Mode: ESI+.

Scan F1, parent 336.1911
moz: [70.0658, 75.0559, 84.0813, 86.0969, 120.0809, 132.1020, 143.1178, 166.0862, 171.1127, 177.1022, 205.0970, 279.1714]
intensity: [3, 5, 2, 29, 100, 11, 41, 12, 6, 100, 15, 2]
ion: [null, "C2H7N2O+", null, "C5H12N+", "C8H10N+", "C6H14NO2+", "C7H15N2O+", "C9H12NO2+", "C8H15N2O2+", "C10H13N2O+", "C11H13N2O2+", null]
Best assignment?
Tentatively Gly-Leu-Phe, CC(C)CC(NC(=O)CN)C(=O)NC(Cc1ccccc1)C(=O)O or a related isomer (C17H25N3O4, [M+H]+). Confidence 0.52. Retention time: 4.5 min.
Possible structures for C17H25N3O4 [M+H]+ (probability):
- Gly-Leu-Phe, CC(C)CC(NC(=O)CN)C(=O)NC(Cc1ccccc1)C(=O)O, p=0.29
- Gly-Phe-Leu, CC(C)CC(NC(=O)C(Cc1ccccc1)NC(=O)CN)C(=O)O, p=0.05
- Gly-Phe-Ile, CCC(C)C(NC(=O)C(Cc1ccccc1)NC(=O)CN)C(=O)O, p=0.05
- Gly-Ile-Phe, CCC(C)C(NC(=O)CN)C(=O)NC(Cc1ccccc1)C(=O)O, p=0.05
- not listed, p=0.56

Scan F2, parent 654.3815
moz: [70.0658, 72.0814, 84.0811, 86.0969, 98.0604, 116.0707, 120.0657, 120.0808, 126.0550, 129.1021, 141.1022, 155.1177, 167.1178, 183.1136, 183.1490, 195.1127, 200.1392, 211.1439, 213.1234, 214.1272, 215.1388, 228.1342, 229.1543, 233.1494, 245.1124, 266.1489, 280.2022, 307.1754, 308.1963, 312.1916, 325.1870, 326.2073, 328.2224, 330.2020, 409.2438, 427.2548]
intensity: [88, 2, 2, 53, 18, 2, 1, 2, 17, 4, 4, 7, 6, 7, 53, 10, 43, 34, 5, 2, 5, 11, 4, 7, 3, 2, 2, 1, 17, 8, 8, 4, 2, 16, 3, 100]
ion: ["C4H8N+", null, null, "C5H12N+", "C5H8NO+", null, null, null, "C6H8NO2+", null, "C7H13N2O+", "C8H15N2O+", "C9H15N2O+", "C9H15N2O2+", "C10H19N2O+", "C10H15N2O2+", "C9H18N3O2+", "C11H19N2O2+", "C10H17N2O3+", null, "C10H19N2O3+", "C10H18N3O3+", "C11H21N2O3+", "C10H21N2O4+", null, null, null, null, "C16H26N3O3+", "C15H26N3O4+", null, "C16H28N3O4+", null, "C15H28N3O5+", null, "C20H35N4O6+"]
Which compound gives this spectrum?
Tentatively CCC(C)C(NC(=O)C(N)CC(N)=O)C(=O)N1CCCC1C(=O)N1CCCC1C(=O)NC(CC(C)C)C(=O)NC(C(=O)O)C(C)O or a related isomer (C30H51N7O9, [M+H]+). Class: Polypeptides. Confidence 0.52. Retention time: 4.5 min.
Possible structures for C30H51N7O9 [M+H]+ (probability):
- CCC(C)C(NC(=O)C(N)CC(N)=O)C(=O)N1CCCC1C(=O)N1CCCC1C(=O)NC(CC(C)C)C(=O)NC(C(=O)O)C(C)O, p=0.52
- CC(C)CC(NC(=O)C1CCCN1C(=O)C1CCCN1C(=O)C(CC(C)C)NC(=O)C(N)CC(N)=O)C(=O)NC(C(=O)O)C(C)O, p=0.06
- CCC(C)C(NC(=O)C1CCCN1C(=O)C1CCCN1C(=O)C(NC(=O)C(N)CC(N)=O)C(C)CC)C(=O)NC(C(=O)O)C(C)O (in silico), p=0.03
- not listed, p=0.39

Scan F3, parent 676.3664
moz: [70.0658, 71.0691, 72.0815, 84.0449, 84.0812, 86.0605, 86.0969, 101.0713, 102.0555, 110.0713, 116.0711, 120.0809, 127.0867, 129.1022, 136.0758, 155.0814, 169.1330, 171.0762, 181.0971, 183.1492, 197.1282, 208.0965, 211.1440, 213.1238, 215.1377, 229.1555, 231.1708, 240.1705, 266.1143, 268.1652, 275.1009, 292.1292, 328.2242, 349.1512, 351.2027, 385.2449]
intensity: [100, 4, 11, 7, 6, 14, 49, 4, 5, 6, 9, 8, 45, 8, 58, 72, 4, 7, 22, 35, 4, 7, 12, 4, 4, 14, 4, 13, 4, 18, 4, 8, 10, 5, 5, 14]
ion: ["C4H8N+", null, "C4H10N+", "C4H6NO+", "C5H10N+", "C4H8NO+", "C5H12N+", null, "C4H8NO2+", "C5H8N3+", "C5H10NO2+", "C8H10N+", "C6H11N2O+", "C6H13N2O+", "C8H10NO+", "C7H11N2O2+", "C9H17N2O+", "C7H11N2O3+", "C9H13N2O2+", "C10H19N2O+", null, "C11H14NO3+", "C11H19N2O2+", null, null, "C11H21N2O3+", null, "C12H22N3O2+", null, "C13H22N3O3+", null, "C14H18N3O4+", null, "C16H21N4O5+", null, null]
Best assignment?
Likely formula C32H49N7O9 ([M+H]+, ion C32H50N7O9+). Class: Carboxylic acids and derivatives. Confidence 0.90. Retention time: 4.6 min.

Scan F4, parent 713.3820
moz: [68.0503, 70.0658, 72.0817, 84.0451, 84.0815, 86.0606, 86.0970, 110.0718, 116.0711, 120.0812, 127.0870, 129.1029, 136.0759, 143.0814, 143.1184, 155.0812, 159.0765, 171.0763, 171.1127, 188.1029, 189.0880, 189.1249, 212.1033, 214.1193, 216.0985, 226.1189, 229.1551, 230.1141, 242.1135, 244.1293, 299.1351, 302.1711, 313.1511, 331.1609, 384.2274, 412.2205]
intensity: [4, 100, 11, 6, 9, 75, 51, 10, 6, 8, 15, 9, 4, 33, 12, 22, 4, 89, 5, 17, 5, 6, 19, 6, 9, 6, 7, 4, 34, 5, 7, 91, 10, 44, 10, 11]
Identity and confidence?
Fragments with one fitting formula: 171.0763 C7H11N2O3+, 143.1184 C7H15N2O+, 143.0814 C6H11N2O2+, 129.1029 C6H13N2O+, 127.0870 C6H11N2O+, 120.0812 C8H10N+, 116.0711 C5H10NO2+, 86.0970 C5H12N+, 86.0606 C4H8NO+, 84.0815 C5H10N+, 84.0451 C4H6NO+, 70.0658 C4H8N+. Possible markers: 86.0970 (leucine or isoleucine immonium), 70.0658 (proline immonium). Retention time: 4.6 min.

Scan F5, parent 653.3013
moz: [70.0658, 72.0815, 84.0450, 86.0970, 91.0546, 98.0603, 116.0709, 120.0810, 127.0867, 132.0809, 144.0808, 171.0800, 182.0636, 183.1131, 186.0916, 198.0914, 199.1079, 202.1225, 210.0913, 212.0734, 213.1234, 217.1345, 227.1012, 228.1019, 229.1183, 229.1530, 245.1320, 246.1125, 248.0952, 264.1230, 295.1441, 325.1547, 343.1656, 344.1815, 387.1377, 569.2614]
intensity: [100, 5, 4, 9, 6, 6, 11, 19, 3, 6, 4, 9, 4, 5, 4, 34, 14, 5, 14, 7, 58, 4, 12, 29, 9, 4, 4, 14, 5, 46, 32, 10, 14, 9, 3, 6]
ion: ["C4H8N+", "C4H10N+", null, "C5H12N+", "C7H7+", "C5H8NO+", "C5H10NO2+", "C8H10N+", null, "C9H10N+", "C10H10N+", "C12H11O+", null, "C9H15N2O2+", null, "C13H12NO+", "C9H15N2O3+", "C13H16NO+", "C14H12NO+", null, "C10H17N2O3+", "C13H17N2O+", null, "C14H14NO2+", "C10H17N2O4+", null, null, "C14H16NO3+", null, "C14H18NO4+", "C18H19N2O2+", "C19H21N2O3+", "C19H23N2O4+", "C15H26N3O6+", null, null]
Which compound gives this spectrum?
Likely formula C30H44N4O12 ([M+H]+, ion C30H45N4O12+). Class: Carboxylic acids and derivatives. Confidence 0.88. Retention time: 4.6 min.
Possible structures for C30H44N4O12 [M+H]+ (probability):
- CC(C)C(NC(=O)C(CCC(=O)O)NC(=O)C1CCCN1C(=O)C(Cc1ccccc1)NCC(=O)C(O)C(O)C(O)CO)C(=O)O (in silico), p=0.12
- not listed, p=0.88

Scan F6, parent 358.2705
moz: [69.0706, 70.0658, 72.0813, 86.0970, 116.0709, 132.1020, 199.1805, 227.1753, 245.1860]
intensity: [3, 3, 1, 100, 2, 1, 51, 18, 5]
ion: [null, null, null, "C5H12N+", null, null, "C11H23N2O+", "C12H23N2O2+", "C12H25N2O3+"]
Best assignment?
Likely formula C18H35N3O4 ([M+H]+, ion C18H36N3O4+). Confidence 0.99. Retention time: 4.6 min.
Possible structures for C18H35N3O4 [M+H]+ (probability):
- Leu-leu-leu, CC(C)CC(N)C(=O)NC(CC(C)C)C(=O)NC(CC(C)C)C(=O)O, p=0.15
- Ile-Ile-Ile, CCC(C)C(N)C(=O)NC(C(=O)NC(C(=O)O)C(C)CC)C(C)CC, p=0.04
- not listed, p=0.81

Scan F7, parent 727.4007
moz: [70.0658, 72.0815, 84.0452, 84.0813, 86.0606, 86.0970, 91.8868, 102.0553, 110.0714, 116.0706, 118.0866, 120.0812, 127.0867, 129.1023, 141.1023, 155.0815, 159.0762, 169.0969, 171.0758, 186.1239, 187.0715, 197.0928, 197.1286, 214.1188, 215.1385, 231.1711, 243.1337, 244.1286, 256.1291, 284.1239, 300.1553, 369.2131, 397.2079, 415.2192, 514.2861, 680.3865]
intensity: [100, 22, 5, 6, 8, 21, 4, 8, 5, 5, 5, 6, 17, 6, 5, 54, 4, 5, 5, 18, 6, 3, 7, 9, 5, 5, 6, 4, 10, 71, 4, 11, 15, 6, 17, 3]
ion: ["C4H8N+", "C4H10N+", "C4H6NO+", "C5H10N+", "C4H8NO+", "C5H12N+", null, "C4H8NO2+", "C5H8N3+", "C5H10NO2+", "C5H12NO2+", "C8H10N+", "C6H11N2O+", "C6H13N2O+", "C7H13N2O+", "C7H11N2O2+", "C6H11N2O3+", "C8H13N2O2+", "C7H11N2O3+", "C8H16N3O2+", "C7H11N2O4+", null, "C10H17N2O2+", "C9H16N3O3+", "C10H19N2O3+", "C11H23N2O3+", "C11H19N2O4+", "C10H18N3O4+", "C11H18N3O4+", "C12H18N3O5+", "C13H22N3O5+", null, null, null, null, null]
What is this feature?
Ion formula probably C32H55N8O11+. Confidence 0.64. Retention time: 4.6 min.

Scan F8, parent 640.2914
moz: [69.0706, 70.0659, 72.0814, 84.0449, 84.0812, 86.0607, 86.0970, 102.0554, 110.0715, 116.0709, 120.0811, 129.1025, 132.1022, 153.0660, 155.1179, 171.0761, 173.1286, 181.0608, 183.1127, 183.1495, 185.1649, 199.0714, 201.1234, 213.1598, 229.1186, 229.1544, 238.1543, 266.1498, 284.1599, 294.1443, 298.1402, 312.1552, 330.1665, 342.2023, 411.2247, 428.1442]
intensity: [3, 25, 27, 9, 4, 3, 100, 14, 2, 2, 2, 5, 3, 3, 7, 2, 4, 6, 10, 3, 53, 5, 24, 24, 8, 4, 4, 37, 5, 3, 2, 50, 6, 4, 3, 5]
ion: [null, "C4H8N+", "C4H10N+", "C4H6NO+", null, null, "C5H12N+", "C4H8NO2+", null, null, null, "C6H13N2O+", null, null, "C8H15N2O+", null, "C8H17N2O2+", "C8H9N2O3+", "C9H15N2O2+", null, "C10H21N2O+", "C8H11N2O4+", "C9H17N2O3+", "C11H21N2O2+", "C10H17N2O4+", null, null, "C13H20N3O3+", "C13H22N3O4+", null, null, "C14H22N3O5+", null, null, null, "C14H27N3O10P+"]
What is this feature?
Likely formula C25H46N5O12P ([M+H]+, ion C25H47N5O12P+). Confidence 0.73. Retention time: 4.6 min.

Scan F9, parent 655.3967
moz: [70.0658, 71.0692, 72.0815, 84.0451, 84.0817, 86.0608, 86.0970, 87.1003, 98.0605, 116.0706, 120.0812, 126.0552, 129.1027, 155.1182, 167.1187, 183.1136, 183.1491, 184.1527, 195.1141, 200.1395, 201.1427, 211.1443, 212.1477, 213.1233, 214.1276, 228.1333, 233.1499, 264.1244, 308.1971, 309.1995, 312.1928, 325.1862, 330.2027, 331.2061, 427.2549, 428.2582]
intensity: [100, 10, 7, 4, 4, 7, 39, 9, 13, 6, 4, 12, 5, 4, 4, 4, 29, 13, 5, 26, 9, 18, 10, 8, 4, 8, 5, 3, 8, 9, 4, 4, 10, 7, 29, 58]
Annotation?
Fragments with one fitting formula: 126.0552 C6H8NO2+, 116.0706 C5H10NO2+, 98.0605 C5H8NO+, 86.0970 C5H12N+, 72.0815 C4H10N+, 70.0658 C4H8N+. Possible markers: 86.0970 (leucine or isoleucine immonium), 70.0658 (proline immonium). Retention time: 4.6 min.

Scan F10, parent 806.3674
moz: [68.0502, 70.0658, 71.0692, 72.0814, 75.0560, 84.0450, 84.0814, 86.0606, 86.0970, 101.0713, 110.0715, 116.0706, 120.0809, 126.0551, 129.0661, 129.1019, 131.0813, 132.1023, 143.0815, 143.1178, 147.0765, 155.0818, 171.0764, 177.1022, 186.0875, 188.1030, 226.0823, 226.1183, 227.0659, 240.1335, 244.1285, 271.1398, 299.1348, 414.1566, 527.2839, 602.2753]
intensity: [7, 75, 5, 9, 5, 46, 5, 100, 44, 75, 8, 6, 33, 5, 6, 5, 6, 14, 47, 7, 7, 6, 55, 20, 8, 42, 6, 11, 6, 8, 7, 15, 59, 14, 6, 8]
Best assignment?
Fragments with one fitting formula: 171.0764 C7H11N2O3+, 155.0818 C7H11N2O2+, 147.0765 C5H11N2O3+, 143.1178 C7H15N2O+, 143.0815 C6H11N2O2+, 132.1023 C6H14NO2+, 131.0813 C5H11N2O2+, 129.0661 C5H9N2O2+, 126.0551 C6H8NO2+, 120.0809 C8H10N+, 116.0706 C5H10NO2+, 110.0715 C5H8N3+, 101.0713 C4H9N2O+, 86.0970 C5H12N+, 86.0606 C4H8NO+, 84.0814 C5H10N+, 84.0450 C4H6NO+, 75.0560 C2H7N2O+, 72.0814 C4H10N+, 70.0658 C4H8N+, 68.0502 C4H6N+. Possible markers: 120.0809 (phenylalanine immonium), 86.0970 (leucine or isoleucine immonium), 84.0450 (glutamate or glutamine fragment). Retention time: 4.6 min.

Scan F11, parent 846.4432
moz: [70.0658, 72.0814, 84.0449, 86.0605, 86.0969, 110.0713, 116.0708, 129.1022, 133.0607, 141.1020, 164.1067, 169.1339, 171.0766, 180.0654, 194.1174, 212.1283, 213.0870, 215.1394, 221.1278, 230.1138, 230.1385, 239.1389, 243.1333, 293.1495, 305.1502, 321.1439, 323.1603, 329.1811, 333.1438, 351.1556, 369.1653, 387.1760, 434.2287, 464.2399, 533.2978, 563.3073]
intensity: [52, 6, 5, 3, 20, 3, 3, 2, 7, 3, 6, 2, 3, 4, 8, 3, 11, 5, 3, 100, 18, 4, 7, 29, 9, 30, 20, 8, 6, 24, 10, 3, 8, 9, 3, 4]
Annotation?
Fragments with one fitting formula: 86.0969 C5H12N+, 84.0449 C4H6NO+, 72.0814 C4H10N+, 70.0658 C4H8N+. Possible markers: 86.0969 (leucine or isoleucine immonium), 70.0658 (proline immonium). Retention time: 4.6 min.

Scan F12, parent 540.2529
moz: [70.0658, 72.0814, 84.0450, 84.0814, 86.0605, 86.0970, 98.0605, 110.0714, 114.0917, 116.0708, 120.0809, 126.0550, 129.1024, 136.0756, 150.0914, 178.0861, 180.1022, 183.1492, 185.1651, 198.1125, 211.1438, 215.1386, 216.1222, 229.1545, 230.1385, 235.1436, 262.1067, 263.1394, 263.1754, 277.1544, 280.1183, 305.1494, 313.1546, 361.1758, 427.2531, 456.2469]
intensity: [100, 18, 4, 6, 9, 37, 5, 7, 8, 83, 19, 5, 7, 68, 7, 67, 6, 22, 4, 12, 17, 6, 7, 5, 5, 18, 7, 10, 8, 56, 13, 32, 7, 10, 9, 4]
ion: ["C4H8N+", "C4H10N+", "C4H6NO+", "C5H10N+", "C4H8NO+", "C5H12N+", "C5H8NO+", "C5H8N3+", "C6H12NO+", "C5H10NO2+", "C8H10N+", "C6H8NO2+", "C6H13N2O+", "C8H10NO+", "C9H12NO+", "C10H12NO2+", "C10H14NO2+", "C10H19N2O+", "C10H21N2O+", "C10H16NO3+", "C11H19N2O2+", "C10H19N2O3+", "C10H18NO4+", "C11H21N2O3+", "C11H20NO4+", "C13H19N2O2+", "C14H16NO4+", "C14H19N2O3+", "C15H23N2O2+", "C15H21N2O3+", "C14H18NO5+", "C16H21N2O4+", "C18H21N2O3+", "C19H25N2O5+", null, null]
What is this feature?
Ion formula probably C25H38N3O10+. A better scan would help confirm this. Confidence 0.69. Retention time: 4.6 min.

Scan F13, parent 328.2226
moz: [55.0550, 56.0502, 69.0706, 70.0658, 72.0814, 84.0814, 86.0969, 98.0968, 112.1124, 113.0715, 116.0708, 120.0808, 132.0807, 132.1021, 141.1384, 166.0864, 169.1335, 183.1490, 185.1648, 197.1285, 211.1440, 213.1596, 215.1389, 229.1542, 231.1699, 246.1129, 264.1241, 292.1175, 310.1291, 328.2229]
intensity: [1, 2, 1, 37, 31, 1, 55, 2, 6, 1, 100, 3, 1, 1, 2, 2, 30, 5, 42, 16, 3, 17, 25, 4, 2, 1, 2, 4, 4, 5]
ion: [null, null, null, "C4H8N+", "C4H10N+", null, "C5H12N+", null, "C7H14N+", null, "C5H10NO2+", null, null, null, null, null, "C9H17N2O+", "C10H19N2O+", "C10H21N2O+", "C10H17N2O2+", null, "C11H21N2O2+", "C10H19N2O3+", null, null, null, null, null, null, "C16H30N3O4+ precursor"]
Identity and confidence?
Tentatively Leu-Val-Pro, CC(C)CC(N)C(=O)NC(C(=O)N1CCCC1C(=O)O)C(C)C or a related isomer (C16H29N3O4, [M+H]+). Class: Carboxylic acids and derivatives. Confidence 0.51. Retention time: 4.7 min.
Possible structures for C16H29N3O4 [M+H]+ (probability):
- Ile-Val-Pro, CCC(C)C(N)C(=O)NC(C(=O)N1CCCC1C(=O)O)C(C)C, p=0.14
- Leu-Val-Pro, CC(C)CC(N)C(=O)NC(C(=O)N1CCCC1C(=O)O)C(C)C, p=0.06
- Val-Ile-Pro, CCC(C)C(NC(=O)C(N)C(C)C)C(=O)N1CCCC1C(=O)O, p=0.06
- not listed, p=0.74

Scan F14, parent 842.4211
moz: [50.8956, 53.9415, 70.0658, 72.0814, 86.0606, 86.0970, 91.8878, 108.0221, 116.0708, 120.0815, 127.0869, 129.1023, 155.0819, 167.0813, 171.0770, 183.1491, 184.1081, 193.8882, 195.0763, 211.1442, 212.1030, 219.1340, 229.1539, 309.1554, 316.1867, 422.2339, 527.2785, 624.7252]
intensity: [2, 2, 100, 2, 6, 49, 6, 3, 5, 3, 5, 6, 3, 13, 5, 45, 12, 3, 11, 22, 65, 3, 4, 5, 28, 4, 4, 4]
ion: [null, null, "C4H8N+", null, "C4H8NO+", "C5H12N+", null, null, "C5H10NO2+", null, "C6H11N2O+", "C6H13N2O+", null, "C8H11N2O2+", "C7H11N2O3+", "C10H19N2O+", "C8H14N3O2+", null, "C9H11N2O3+", "C11H19N2O2+", "C9H14N3O3+", null, null, null, "C14H26N3O5+", null, null, null]
What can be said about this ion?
Likely formula C36H59N9O14 ([M+H]+, ion C36H60N9O14+). Confidence 0.80. Retention time: 4.7 min.

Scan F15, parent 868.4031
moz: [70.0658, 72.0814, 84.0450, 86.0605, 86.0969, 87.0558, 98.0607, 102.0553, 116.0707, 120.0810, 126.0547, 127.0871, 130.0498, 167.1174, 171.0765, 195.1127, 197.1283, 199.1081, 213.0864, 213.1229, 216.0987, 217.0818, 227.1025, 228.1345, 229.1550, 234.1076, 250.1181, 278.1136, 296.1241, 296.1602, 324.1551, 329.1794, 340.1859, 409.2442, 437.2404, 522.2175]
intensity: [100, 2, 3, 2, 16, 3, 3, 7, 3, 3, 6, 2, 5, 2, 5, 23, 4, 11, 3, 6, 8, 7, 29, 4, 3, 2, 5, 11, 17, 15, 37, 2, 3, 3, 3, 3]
ion: ["C4H8N+", null, null, null, "C5H12N+", null, null, "C4H8NO2+", null, null, "C6H8NO2+", null, "C5H8NO3+", null, "C7H11N2O3+", "C10H15N2O2+", "C10H17N2O2+", "C9H15N2O3+", null, "C10H17N2O3+", null, "C8H13N2O5+", "C10H15N2O4+", null, null, null, "C12H16N3O3+", "C13H16N3O4+", "C13H18N3O5+", "C14H22N3O4+", "C15H22N3O5+", null, null, null, null, null]
Best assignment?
Likely formula C37H57N9O15 ([M+H]+, ion C37H58N9O15+). Class: Polypeptides. Confidence 0.87. Retention time: 4.7 min.

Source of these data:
Organisms in the study include: Bacteroides thetaiotaomicron VPI-5482, Bacteroides vulgatus ATCC 8482, Akkermansia muciniphila ATCC BAA-835
MS platform: Q Exactive
Preparation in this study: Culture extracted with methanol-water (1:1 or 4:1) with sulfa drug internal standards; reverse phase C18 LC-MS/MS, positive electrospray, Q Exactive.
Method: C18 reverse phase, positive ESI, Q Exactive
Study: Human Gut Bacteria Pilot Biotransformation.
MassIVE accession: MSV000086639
